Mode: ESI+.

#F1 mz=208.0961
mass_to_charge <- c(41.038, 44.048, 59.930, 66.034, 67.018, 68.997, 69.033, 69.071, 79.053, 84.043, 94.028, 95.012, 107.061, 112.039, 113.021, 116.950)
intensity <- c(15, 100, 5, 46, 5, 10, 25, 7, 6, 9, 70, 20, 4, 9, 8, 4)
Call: Ion formula probably C11H14NO3+. This scan alone may not settle the call. (p = 0.85). tR 155 s.
Annotated peaks: 41.038 C3H5+; 44.048 C2H6N+; 66.034 C4H4N+; 67.018 C4H3O+; 68.997 C3HO2+; 69.033 C4H5O+; 69.071 C5H9+; 79.053 C6H7+; 84.043 C4H6NO+; 94.028 C5H4NO+; 95.012 C5H3O2+; 112.039 C5H6NO2+ loss of C6H8O; 113.021 C5H5O3+ loss of C6H9N

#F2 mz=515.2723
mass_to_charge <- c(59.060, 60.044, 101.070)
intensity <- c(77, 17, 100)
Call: Fragments with one fitting formula: 101.070 C4H9N2O+, 60.044 C2H6NO+, 59.060 C2H7N2+. No formula scored well. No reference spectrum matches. tR 159 s.

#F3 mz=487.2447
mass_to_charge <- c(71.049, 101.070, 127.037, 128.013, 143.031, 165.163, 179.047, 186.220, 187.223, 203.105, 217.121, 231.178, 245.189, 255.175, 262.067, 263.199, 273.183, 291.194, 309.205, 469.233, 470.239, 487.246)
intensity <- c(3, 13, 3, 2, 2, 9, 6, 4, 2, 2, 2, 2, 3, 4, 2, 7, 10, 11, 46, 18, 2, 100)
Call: Ion formula probably C26H40KO6+. Another ion of the same compound would help confirm this. (p = 0.67). tR 159 s.
Annotated peaks: 71.049 C4H7O+; 127.037 C6H7O3+; 165.163 C12H21+; 203.105 C13H15O2+; 217.121 C14H17O2+; 245.189 C17H25O+; 255.175 C18H23O+; 263.199 C17H27O2+; 273.183 C18H25O2+; 291.194 C18H27O3+; 309.205 C18H29O4+; 469.233 C26H38KO5+ loss of H2O; 487.246 C26H40KO6+ precursor

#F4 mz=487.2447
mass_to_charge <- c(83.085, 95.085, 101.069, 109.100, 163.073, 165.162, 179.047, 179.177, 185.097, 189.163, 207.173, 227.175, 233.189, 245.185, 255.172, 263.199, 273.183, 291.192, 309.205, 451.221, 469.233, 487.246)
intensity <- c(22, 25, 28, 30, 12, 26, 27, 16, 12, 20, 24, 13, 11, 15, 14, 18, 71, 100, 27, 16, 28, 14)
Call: Ion formula probably C26H40KO6+. Another ion of the same compound would help confirm this. (p = 0.64). tR 159 s.
Annotated peaks: 83.085 C6H11+; 95.085 C7H11+; 109.100 C8H13+; 163.073 C10H11O2+; 165.162 C12H21+; 179.177 C13H23+; 185.097 C13H13O+; 189.163 C14H21+; 207.173 C14H23O+; 233.189 C16H25O+; 263.199 C17H27O2+; 273.183 C18H25O2+; 291.192 C18H27O3+; 309.205 C18H29O4+; 451.221 C26H36KO4+ loss of 2 H2O; 469.233 C26H38KO5+ loss of H2O; 487.246 C26H40KO6+ precursor

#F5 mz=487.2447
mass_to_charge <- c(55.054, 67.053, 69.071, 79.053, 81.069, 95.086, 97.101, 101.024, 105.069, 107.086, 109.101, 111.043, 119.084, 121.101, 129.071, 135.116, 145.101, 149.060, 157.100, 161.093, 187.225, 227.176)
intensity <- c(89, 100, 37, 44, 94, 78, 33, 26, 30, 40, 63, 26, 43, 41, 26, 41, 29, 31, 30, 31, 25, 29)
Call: Fragments with one fitting formula: 107.086 C8H11+, 97.101 C7H13+, 69.071 C5H9+, 55.054 C4H7+. No formula scored well. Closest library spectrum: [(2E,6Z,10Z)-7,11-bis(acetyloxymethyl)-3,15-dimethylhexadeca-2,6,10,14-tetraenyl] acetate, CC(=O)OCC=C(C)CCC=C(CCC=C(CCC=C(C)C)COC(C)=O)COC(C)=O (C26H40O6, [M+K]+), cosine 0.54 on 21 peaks; too weak to name it. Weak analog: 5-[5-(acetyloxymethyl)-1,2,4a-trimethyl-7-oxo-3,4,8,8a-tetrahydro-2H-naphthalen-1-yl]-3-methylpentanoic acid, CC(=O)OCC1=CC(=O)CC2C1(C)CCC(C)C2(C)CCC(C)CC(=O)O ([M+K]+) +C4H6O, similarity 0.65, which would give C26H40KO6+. tR 159 s.

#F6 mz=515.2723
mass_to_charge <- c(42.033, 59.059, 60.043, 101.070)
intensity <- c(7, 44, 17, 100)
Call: Fragments with one fitting formula: 101.070 C4H9N2O+, 60.043 C2H6NO+, 59.059 C2H7N2+, 42.033 C2H4N+. No formula scored well. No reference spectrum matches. tR 162 s.

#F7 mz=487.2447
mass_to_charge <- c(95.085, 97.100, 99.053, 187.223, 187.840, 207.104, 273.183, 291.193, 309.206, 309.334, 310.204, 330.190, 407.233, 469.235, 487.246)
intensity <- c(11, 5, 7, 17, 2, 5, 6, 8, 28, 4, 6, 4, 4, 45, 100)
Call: Neutral losses: H2O to 469.235. Fragments with one fitting formula: 97.100 C7H13+. No formula scored well. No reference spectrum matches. tR 162 s.

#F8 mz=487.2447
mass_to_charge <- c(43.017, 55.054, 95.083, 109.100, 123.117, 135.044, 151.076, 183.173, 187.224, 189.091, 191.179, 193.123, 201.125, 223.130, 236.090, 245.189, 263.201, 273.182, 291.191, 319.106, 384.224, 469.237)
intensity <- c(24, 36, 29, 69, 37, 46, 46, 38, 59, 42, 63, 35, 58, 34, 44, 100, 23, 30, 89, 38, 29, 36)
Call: Ion formula probably C26H40KO6+. Another ion of the same compound would help confirm this. (p = 0.69). tR 162 s.
Annotated peaks: 43.017 C2H3O+; 55.054 C4H7+; 109.100 C8H13+; 123.117 C9H15+; 135.044 C8H7O2+; 151.076 C9H11O2+; 183.173 C12H23O+; 189.091 C12H13O2+; 191.179 C14H23+; 193.123 C12H17O2+; 201.125 C14H17O+; 223.130 C13H19O3+; 245.189 C17H25O+; 263.201 C17H27O2+; 273.182 C18H25O2+; 291.191 C18H27O3+; 469.237 C26H38KO5+ loss of H2O

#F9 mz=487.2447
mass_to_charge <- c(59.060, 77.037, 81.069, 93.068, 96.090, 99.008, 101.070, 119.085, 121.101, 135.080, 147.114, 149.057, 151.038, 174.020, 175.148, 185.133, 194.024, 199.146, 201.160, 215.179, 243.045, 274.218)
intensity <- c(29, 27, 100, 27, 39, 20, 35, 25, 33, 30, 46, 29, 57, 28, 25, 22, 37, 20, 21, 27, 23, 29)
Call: Fragments with one fitting formula: 101.070 C4H9N2O+, 99.008 C4H3O3+, 59.060 C2H7N2+. No formula scored well. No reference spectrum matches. tR 162 s.

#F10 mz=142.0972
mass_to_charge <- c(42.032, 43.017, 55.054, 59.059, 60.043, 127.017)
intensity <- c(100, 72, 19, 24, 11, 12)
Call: Likely formula C6H11N3O ([M+H]+, ion C6H12N3O+). (p = 0.86). tR 163 s.
Annotated peaks: 42.032 C2H4N+; 43.017 C2H3O+ loss of C4H9N3; 55.054 C4H7+ loss of C2H5N3O; 59.059 C2H7N2+ loss of C4H5NO; 60.043 C2H6NO+ loss of C4H6N2

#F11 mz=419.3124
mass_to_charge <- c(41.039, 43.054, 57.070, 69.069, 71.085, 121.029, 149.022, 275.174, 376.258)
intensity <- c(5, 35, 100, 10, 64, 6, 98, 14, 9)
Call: [M+H]+ of C26H42O4; a weak lead is Diisononyl phthalate, CC(C)CCCCCCOC(=O)c1ccccc1C(=O)OCCCCCCC(C)C or something close to it. (p = 0.69). tR 164 s.
Annotated peaks: 41.039 C3H5+; 43.054 C3H7+; 57.070 C4H9+; 69.069 C5H9+; 71.085 C5H11+; 121.029 C7H5O2+; 149.022 C8H5O3+
Ranked candidates for C26H42O4 [M+H]+: Diisononyl phthalate, CC(C)CCCCCCOC(=O)c1ccccc1C(=O)OCCCCCCC(C)C 69%; Bis(3,5,5-trimethylhexyl) phthalate, CC(CCOC(=O)c1ccccc1C(=O)OCCC(C)CC(C)(C)C)CC(C)(C)C 8%; something else 23%

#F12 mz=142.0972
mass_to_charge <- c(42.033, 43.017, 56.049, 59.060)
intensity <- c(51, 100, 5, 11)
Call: Likely formula C6H11N3O ([M+H]+, ion C6H12N3O+). (p = 0.86). tR 166 s.
Annotated peaks: 42.033 C2H4N+; 43.017 C2H3O+ loss of C4H9N3; 56.049 C3H6N+ loss of C3H6N2O; 59.060 C2H7N2+ loss of C4H5NO

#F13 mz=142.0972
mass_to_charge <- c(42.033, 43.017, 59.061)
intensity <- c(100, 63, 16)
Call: Likely formula C6H11N3O ([M+H]+, ion C6H12N3O+). (p = 0.87). tR 168 s.
Annotated peaks: 42.033 C2H4N+; 43.017 C2H3O+ loss of C4H9N3; 59.061 C2H7N2+ loss of C4H5NO

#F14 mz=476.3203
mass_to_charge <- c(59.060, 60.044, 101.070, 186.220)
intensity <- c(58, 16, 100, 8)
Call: Fragments with one fitting formula: 101.070 C4H9N2O+, 60.044 C2H6NO+, 59.060 C2H7N2+. No formula scored well. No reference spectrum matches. tR 170 s.

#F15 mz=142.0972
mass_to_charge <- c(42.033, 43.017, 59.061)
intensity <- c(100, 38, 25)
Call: Likely formula C6H11N3O ([M+H]+, ion C6H12N3O+). (p = 0.87). tR 171 s.
Annotated peaks: 42.033 C2H4N+; 43.017 C2H3O+ loss of C4H9N3; 59.061 C2H7N2+ loss of C4H5NO

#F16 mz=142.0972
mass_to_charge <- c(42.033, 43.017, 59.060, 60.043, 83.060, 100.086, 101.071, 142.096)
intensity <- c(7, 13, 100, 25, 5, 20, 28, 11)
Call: Likely formula C6H11N3O ([M+H]+, ion C6H12N3O+). (p = 0.90). tR 173 s.
Annotated peaks: 42.033 C2H4N+; 43.017 C2H3O+ loss of C4H9N3; 59.060 C2H7N2+ loss of C4H5NO; 60.043 C2H6NO+ loss of C4H6N2; 83.060 C4H7N2+ loss of C2H5NO; 100.086 C4H10N3+ loss of C2H2O; 101.071 C4H9N2O+ loss of C2H3N; 142.096 C6H12N3O+ precursor

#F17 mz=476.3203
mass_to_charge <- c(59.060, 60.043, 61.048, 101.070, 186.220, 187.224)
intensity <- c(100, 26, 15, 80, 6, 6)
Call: Fragments with one fitting formula: 101.070 C4H9N2O+, 60.043 C2H6NO+, 59.060 C2H7N2+. No formula scored well. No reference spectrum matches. tR 173 s.

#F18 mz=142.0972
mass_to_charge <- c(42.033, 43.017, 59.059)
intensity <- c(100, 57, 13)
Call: Likely formula C6H11N3O ([M+H]+, ion C6H12N3O+). (p = 0.87). tR 180 s.
Annotated peaks: 42.033 C2H4N+; 43.017 C2H3O+ loss of C4H9N3; 59.059 C2H7N2+ loss of C4H5NO

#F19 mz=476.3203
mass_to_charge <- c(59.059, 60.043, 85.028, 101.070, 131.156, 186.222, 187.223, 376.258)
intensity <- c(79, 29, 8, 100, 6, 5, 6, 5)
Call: Fragments with one fitting formula: 101.070 C4H9N2O+, 60.043 C2H6NO+, 59.059 C2H7N2+. No formula scored well. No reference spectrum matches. tR 181 s.

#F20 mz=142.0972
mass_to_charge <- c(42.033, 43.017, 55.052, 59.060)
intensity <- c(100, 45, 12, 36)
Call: Likely formula C6H11N3O ([M+H]+, ion C6H12N3O+). (p = 0.87). tR 183 s.
Annotated peaks: 42.033 C2H4N+; 43.017 C2H3O+ loss of C4H9N3; 55.052 C4H7+ loss of C2H5N3O; 59.060 C2H7N2+ loss of C4H5NO

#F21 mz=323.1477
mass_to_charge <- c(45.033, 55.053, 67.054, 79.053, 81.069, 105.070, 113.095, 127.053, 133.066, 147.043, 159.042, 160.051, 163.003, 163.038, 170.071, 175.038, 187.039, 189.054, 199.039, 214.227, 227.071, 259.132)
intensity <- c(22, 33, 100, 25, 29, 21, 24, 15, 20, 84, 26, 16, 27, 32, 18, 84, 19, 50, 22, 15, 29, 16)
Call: Ion formula probably C17H23O6+. (p = 0.56). tR 187 s.
Annotated peaks: 45.033 C2H5O+; 55.053 C4H7+; 67.054 C5H7+; 79.053 C6H7+; 81.069 C6H9+; 105.070 C8H9+; 113.095 C7H13O+; 127.053 C10H7+; 133.066 C9H9O+; 147.043 C9H7O2+; 159.042 C10H7O2+; 163.038 C9H7O3+; 175.038 C10H7O3+; 189.054 C11H9O3+; 227.071 C14H11O3+ loss of C3H12O3; 259.132 C16H19O3+ loss of CH2O2 + H2O
Ranked candidates for C17H22O6 [M+H]+: 7-methoxyresorcylide, COC1CCCC(C)OC(=O)c2c(O)cc(O)cc2CC(=O)C1 15%; something else 85%

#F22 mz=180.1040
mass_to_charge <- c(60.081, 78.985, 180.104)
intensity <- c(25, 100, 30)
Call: Ion formula probably C7H18NO2S+. (p = 0.78). tR 189 s.
Annotated peaks: 60.081 C3H10N+; 78.985 CH3O2S+; 180.104 C7H18NO2S+ precursor

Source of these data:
Organism: Penicillium atrosanguineum
Mass spectrometer: 6545 Q-TOF LC/MS
Preparation in this study: Cultures grown 11 days at 25 C, extracted with methanol or diluted in acetonitrile, analysed by LC-MS on an Agilent 6545 Q-TOF.
This injection: time: 11 days; genotype: wild type; extract: methanol 1:1; strain: 34669; medium: MEA
Title: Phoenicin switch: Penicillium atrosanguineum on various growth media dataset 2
